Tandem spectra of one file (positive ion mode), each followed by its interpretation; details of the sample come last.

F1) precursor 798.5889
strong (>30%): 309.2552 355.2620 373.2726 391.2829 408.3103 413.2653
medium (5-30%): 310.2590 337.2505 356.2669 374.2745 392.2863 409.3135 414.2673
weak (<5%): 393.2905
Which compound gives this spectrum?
Ion formula probably C48H80NO8+. This ion alone may not settle the call. Retention 309 s.
Peak assignments: m/z 309.2552 C23H33+; m/z 337.2505 C24H33O+; m/z 355.2620 C24H35O2+; m/z 408.3103 C24H42NO4+; m/z 413.2653 C26H37O4+

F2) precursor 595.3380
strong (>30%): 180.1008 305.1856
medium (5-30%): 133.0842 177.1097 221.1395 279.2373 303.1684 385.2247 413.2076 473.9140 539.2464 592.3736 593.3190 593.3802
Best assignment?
Ion formula probably C33H45N4O6+. What was isolated is the M+2 isotope of that ion. Retention 288 s.

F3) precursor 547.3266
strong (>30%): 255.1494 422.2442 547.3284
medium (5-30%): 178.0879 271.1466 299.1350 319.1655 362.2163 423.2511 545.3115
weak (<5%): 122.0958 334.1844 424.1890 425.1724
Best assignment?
Ion formula probably C32H43N4O4+. Likely class: Tetrapyrroles and derivatives. A better scan would help confirm this. Retention 285 s.
Peak assignments: m/z 122.0958 C8H12N+; m/z 271.1466 C21H19+; m/z 299.1350 C17H19N2O3+; m/z 319.1655 C22H23O2+; m/z 422.2442 C30H32NO+; m/z 423.2511 C27H35O4+; m/z 547.3284 precursor

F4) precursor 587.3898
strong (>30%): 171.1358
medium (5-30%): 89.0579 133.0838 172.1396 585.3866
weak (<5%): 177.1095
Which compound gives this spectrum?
Ion formula probably C35H55O7+. This ion alone may not settle the call. Retention 304 s.
Peak assignments: m/z 171.1358 C10H19O2+

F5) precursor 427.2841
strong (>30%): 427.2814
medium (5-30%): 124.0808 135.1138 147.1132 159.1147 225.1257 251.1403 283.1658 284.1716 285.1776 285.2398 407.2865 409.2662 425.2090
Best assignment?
Ion formula probably C27H39O4+. A better scan would help confirm this. Retention 310 s.

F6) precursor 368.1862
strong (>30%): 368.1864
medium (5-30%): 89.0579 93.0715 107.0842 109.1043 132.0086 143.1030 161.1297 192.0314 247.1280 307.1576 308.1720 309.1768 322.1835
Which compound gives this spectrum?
Ion formula probably C19H30NO4S+. A better scan would help confirm this. Retention 271 s.
Peak assignments: m/z 107.0842 C8H11+; m/z 161.1297 C12H17+; m/z 192.0314 C6H10NO4S+; m/z 247.1280 C15H19O3+; m/z 322.1835 C18H28NO2S+; m/z 368.1864 precursor

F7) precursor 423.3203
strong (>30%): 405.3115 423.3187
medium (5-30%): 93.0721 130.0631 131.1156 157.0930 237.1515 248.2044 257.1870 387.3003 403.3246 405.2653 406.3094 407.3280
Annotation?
Ion formula probably C24H43N2O4+. A better scan would help confirm this. Retention 281 s.

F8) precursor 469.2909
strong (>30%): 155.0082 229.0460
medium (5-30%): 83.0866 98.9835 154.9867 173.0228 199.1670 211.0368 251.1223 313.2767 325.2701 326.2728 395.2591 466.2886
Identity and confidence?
A weak lead: LPG O-16:1, C22H45O8P, [M+H]+. Retention 344 s.
Peak assignments: m/z 98.9835 H4O4P+; m/z 154.9867 C6H4O3P+; m/z 155.0082 C3H8O5P+; m/z 199.1670 C12H23O2+; m/z 325.2701 C20H37O3+

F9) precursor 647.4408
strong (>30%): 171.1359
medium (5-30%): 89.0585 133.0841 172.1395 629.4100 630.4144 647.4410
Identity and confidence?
Candidate ion formulas, none certain: C40H59N2O5+ 0.26. Low-mass fragments fit 89.0585 C4H9O2+. Retention 303 s.

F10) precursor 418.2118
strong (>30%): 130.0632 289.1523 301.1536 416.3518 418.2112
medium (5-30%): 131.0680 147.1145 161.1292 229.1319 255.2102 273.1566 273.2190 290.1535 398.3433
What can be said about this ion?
C25H28N3O3+; most likely C25H27N3O3 as [M+H]+. No structure assigned. Retention 298 s.
Peak assignments: m/z 130.0632 C9H8N+; m/z 147.1145 C11H15+; m/z 229.1319 C14H17N2O+; m/z 273.1566 C16H21N2O2+; m/z 289.1523 C16H21N2O3+; m/z 418.2112 precursor

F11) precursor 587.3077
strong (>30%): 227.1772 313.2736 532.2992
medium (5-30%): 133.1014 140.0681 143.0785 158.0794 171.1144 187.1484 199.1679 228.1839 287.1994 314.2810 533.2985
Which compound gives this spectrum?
Ion formula probably C29H47O12+. A better scan would help confirm this. Retention 347 s.
Peak assignments: m/z 133.1014 C10H13+; m/z 171.1144 C13H15+; m/z 199.1679 C12H23O2+; m/z 227.1772 C17H23+; m/z 287.1994 C19H27O2+; m/z 313.2736 C19H37O3+

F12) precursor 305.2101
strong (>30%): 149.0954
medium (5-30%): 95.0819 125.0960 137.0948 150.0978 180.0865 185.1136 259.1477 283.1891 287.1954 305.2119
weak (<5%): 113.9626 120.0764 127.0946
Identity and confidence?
C19H29O3+; most likely C19H28O3 as [M+H]+. No structure assigned. Retention 276 s.
Peak assignments: m/z 125.0960 C8H13O+; m/z 137.0948 C9H13O+; m/z 149.0954 C10H13O+; m/z 185.1136 C10H17O3+; m/z 287.1954 C19H27O2+

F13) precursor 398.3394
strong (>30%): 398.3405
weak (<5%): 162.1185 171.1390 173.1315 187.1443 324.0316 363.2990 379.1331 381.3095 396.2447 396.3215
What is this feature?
Ion formula C27H44NO+; adduct and structure open. A better scan would help confirm this. Retention 279 s.

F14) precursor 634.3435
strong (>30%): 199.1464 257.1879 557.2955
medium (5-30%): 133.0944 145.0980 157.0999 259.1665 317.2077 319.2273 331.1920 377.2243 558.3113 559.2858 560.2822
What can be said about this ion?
Ion formula probably C30H52NO13+. This ion alone may not settle the call. Retention 321 s.
Peak assignments: m/z 157.0999 C12H13+; m/z 199.1464 C15H19+; m/z 257.1879 C18H25O+; m/z 259.1665 C17H23O2+; m/z 317.2077 C20H29O3+; m/z 557.2955 C28H45O11+; m/z 558.3113 C24H48NO13+

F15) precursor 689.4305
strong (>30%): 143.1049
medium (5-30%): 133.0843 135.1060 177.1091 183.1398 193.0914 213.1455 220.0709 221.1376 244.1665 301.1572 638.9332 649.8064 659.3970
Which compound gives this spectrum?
Ion formula probably C32H65O15+. This ion alone may not settle the call. Retention 271 s.
Peak assignments: m/z 133.0843 C6H13O3+; m/z 143.1049 C8H15O2+; m/z 177.1091 C8H17O4+; m/z 213.1455 C12H21O3+; m/z 221.1376 C10H21O5+; m/z 301.1572 C22H21O+

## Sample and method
Organism: Homo sapiens
Mass spectrometer: maXis impact HD
Preparation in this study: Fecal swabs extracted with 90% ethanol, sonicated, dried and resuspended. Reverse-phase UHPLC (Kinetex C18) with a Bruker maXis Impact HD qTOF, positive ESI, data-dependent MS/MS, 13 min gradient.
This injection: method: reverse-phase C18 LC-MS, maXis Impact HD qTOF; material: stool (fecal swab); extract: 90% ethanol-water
Title: American Gut Phase 1 - Metabolomics
